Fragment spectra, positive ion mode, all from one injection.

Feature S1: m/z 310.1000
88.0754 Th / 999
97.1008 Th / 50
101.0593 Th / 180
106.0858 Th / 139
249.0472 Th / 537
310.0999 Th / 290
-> Small ions: 106.0858 C4H12NO2+, 101.0593 C5H9O2+, 97.1008 C7H13+, 88.0754 C4H10NO+. Eluted at 374 s.

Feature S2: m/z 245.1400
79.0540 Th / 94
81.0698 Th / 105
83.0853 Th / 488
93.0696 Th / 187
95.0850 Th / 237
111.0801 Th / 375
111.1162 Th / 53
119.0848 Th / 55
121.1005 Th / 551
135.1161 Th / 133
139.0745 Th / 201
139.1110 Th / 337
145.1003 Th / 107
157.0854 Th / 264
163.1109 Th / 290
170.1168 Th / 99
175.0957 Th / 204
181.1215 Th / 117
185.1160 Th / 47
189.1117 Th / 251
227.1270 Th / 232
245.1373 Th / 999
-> Small ions: 139.1110 C9H15O+, 135.1161 C10H15+, 121.1005 C9H13+, 111.1162 C8H15+, 111.0801 C7H11O+, 95.0850 C7H11+, 93.0696 C7H9+, 83.0853 C6H11+, 81.0698 C6H9+, 79.0540 C6H7+. Eluted at 331 s.

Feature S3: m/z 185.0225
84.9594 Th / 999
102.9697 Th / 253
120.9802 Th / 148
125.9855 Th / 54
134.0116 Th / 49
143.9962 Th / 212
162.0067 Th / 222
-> Likely calcium adduct ion: CaC5H9N2O3+. (p = 0.93). Eluted at 321 s.

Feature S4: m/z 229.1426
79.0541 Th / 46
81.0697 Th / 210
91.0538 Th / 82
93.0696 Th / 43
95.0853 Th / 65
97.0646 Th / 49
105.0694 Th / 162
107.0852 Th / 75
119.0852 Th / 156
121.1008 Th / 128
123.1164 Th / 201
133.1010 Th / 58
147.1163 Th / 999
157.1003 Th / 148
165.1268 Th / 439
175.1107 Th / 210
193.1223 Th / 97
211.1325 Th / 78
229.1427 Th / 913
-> Likely the lipid FA 12:2;O2 (C12H20O4, [M+H]+). (p = 0.75). Eluted at 414 s.
Assigned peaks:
- 79.0541 C6H7+
- 81.0697 C6H9+
- 91.0538 C7H7+
- 93.0696 C7H9+
- 95.0853 C7H11+
- 97.0646 C6H9O+
- 105.0694 C8H9+
- 107.0852 C8H11+
- 119.0852 C9H11+
- 121.1008 C9H13+
- 123.1164 C9H15+
- 133.1010 C10H13+ loss of C2H8O4
- 147.1163 C11H15+ loss of CH6O4
- 157.1003 C12H13+ loss of H8O4
- 165.1268 C11H17O+ loss of CH2O2 + H2O
- 175.1107 C12H15O+ loss of 3 H2O
- 193.1223 C12H17O2+ loss of 2 H2O
- 211.1325 C12H19O3+ loss of H2O
- 229.1427 precursor

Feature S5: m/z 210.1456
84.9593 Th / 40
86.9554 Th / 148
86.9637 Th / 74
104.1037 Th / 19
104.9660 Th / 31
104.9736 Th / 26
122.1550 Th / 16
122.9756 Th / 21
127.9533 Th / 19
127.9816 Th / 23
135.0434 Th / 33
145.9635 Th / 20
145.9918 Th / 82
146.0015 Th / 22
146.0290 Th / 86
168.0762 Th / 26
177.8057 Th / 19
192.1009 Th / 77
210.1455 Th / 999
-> The ion is C10H21NNaO2+. This ion alone may not settle the call. Eluted at 298 s.

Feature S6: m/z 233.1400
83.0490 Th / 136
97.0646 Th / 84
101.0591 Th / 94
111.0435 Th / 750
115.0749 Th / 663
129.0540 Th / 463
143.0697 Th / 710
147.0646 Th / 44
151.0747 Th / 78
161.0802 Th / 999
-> Small ions: 97.0646 C6H9O+, 83.0490 C5H7O+. Eluted at 338 s.

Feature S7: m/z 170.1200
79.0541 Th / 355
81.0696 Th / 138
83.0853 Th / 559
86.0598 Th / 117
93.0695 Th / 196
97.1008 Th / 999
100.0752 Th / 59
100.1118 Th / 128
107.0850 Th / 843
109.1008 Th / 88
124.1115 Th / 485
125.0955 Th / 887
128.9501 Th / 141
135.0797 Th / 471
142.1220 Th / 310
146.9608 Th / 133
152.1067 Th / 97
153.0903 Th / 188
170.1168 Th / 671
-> No annotation. Eluted at 333 s.

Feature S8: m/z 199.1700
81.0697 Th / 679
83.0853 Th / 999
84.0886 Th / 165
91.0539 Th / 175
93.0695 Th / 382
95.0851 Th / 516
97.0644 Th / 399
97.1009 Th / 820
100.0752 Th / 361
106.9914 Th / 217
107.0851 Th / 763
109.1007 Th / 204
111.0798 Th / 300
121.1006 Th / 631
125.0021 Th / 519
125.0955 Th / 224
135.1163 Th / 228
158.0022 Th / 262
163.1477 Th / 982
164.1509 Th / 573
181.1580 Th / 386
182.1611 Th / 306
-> Small ions: 125.0955 C8H13O+, 111.0798 C7H11O+, 109.1007 C8H13+, 97.1009 C7H13+, 97.0644 C6H9O+, 95.0851 C7H11+, 83.0853 C6H11+, 81.0697 C6H9+. Eluted at 405 s.

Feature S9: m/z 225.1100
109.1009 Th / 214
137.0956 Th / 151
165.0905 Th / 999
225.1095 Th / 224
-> Small ions: 165.0905 C10H13O2+, 137.0956 C9H13O+, 109.1009 C8H13+. Eluted at 421 s.

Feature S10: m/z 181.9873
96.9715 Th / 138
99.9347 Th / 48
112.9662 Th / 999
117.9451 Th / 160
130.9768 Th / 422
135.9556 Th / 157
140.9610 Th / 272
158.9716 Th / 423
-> Likely inorganic or metal-containing ion. (p = 0.80). Eluted at 316 s.

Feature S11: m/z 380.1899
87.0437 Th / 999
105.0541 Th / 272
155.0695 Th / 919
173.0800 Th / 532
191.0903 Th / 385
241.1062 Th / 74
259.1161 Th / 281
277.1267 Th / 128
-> [M+NH4]+ of C16H26O9, probably CC(O)CC(=O)OC(C)CC(=O)OC(C)CC(=O)OC(C)CC(=O)O. Likely class: Carboxylic acids and derivatives. (p = 0.71). Eluted at 371 s.
Structure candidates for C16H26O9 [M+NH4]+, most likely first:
- CC(O)CC(=O)OC(C)CC(=O)OC(C)CC(=O)OC(C)CC(=O)O: 0.71
- none of these: 0.29
Assigned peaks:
- 87.0437 C4H7O2+
- 105.0541 C4H9O3+
- 155.0695 C8H11O3+
- 173.0800 C8H13O4+
- 191.0903 C8H15O5+
- 259.1161 C12H19O6+
- 277.1267 C12H21O7+

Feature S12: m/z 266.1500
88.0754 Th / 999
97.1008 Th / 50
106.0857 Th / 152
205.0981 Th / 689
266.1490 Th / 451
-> Small ions: 106.0857 C4H12NO2+, 88.0754 C4H10NO+. Eluted at 352 s.

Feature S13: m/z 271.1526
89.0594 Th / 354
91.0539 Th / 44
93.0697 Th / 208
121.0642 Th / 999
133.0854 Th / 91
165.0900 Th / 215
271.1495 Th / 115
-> [M+H]+ of C14H22O5, probably 2-[2-[2-(2-phenoxyethoxy)ethoxy]ethoxy]ethanol, OCCOCCOCCOCCOc1ccccc1. Likely class: Phenol ethers. (p = 0.77). Eluted at 369 s.
Structure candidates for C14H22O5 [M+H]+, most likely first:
- 2-[2-[2-(2-phenoxyethoxy)ethoxy]ethoxy]ethanol, OCCOCCOCCOCCOc1ccccc1: 0.77
- none of these: 0.23
Assigned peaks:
- 89.0594 C4H9O2+ (*CCOCCO)
- 91.0539 C7H7+
- 93.0697 C7H9+
- 121.0642 C8H9O+ (*CCOc1ccccc1)
- 133.0854 C6H13O3+ (*CCOCCOCCO)
- 165.0900 C10H13O2+ (*CCOCCOc1ccccc1)

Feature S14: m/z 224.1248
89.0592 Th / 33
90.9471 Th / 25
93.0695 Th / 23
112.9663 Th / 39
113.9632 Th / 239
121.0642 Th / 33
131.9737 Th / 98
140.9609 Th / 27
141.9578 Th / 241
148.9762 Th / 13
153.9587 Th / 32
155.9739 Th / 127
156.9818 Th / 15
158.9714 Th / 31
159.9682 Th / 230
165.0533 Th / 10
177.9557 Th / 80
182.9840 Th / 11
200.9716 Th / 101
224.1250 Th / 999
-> The ion is C10H19NNaO3+. This ion alone may not settle the call. Eluted at 328 s.

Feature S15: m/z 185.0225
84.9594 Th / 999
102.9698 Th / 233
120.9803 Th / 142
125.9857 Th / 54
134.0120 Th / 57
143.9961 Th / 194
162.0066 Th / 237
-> Likely calcium adduct ion: CaC5H9N2O3+. (p = 0.93). Eluted at 378 s.

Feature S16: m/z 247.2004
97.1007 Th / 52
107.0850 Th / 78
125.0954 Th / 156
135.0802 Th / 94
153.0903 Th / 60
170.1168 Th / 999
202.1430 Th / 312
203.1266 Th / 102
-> Tentative composition C12H27N2O3+. (p = 0.63). Eluted at 329 s.
Assigned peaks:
- 97.1007 C7H13+
- 107.0850 C8H11+
- 125.0954 C8H13O+
- 135.0802 C9H11O+
- 170.1168 C9H16NO2+ loss of C3H11NO
- 202.1430 C10H20NO3+ loss of C2H7N

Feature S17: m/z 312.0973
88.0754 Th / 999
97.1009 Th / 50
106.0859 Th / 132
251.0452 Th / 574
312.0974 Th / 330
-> Small ions: 106.0859 C4H12NO2+, 88.0754 C4H10NO+. Eluted at 374 s.

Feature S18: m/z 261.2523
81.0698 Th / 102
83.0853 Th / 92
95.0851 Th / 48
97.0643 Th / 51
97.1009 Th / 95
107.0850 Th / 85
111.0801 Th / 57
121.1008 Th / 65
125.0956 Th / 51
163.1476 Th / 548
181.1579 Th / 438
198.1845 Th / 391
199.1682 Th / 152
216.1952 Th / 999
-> Tentative composition C14H33N2O2+. (p = 0.53). Eluted at 405 s.
Assigned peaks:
- 81.0698 C6H9+
- 83.0853 C6H11+
- 95.0851 C7H11+
- 97.0643 C6H9O+
- 97.1009 C7H13+
- 107.0850 C8H11+
- 111.0801 C7H11O+
- 121.1008 C9H13+
- 125.0956 C8H13O+
- 198.1845 C12H24NO+ loss of C2H9NO
- 216.1952 C12H26NO2+ loss of C2H7N

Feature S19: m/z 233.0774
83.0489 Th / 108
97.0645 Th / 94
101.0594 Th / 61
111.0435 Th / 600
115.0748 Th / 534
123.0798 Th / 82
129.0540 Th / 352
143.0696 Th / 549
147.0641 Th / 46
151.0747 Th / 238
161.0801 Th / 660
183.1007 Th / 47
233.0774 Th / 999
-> Tentative composition C11H14NaO4+. (p = 0.54). Eluted at 337 s.
Assigned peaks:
- 83.0489 C5H7O+
- 97.0645 C6H9O+
- 101.0594 C5H9O2+
- 111.0435 C6H7O2+
- 115.0748 C6H11O2+
- 123.0798 C8H11O+
- 129.0540 C6H9O3+
- 143.0696 C7H11O3+ loss of C4H3NaO
- 147.0641 C6H11O4+ loss of C5H3Na
- 151.0747 C9H11O2+ loss of C2H3NaO2
- 161.0801 C7H13O4+ loss of C4HNa
- 233.0774 precursor

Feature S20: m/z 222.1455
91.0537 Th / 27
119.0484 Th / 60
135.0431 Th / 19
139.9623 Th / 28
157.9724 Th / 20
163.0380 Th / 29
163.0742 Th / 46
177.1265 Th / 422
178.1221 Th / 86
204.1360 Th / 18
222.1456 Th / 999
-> The ion is C11H21NNaO2+. This ion alone may not settle the call. Eluted at 373 s.

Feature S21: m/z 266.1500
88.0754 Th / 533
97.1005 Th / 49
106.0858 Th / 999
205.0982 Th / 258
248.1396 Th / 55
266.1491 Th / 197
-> Formula candidates: C11H25NO4P+ (100% of fragment height). Small ions: 106.0858 C4H12NO2+, 88.0754 C4H10NO+. Eluted at 374 s.

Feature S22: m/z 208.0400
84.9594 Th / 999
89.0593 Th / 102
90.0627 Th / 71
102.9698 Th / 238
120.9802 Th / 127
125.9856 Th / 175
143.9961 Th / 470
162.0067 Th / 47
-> Likely inorganic or metal-containing ion. (p = 0.80). Eluted at 315 s.

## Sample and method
Mass spectrometer: Q Exactive
Study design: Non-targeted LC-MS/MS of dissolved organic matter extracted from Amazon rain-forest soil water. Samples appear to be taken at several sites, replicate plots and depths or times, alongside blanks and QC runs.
This injection: run type: blank; method: C18 reverse phase, positive mode, Q Exactive
Data set: Soil DOM
Accession: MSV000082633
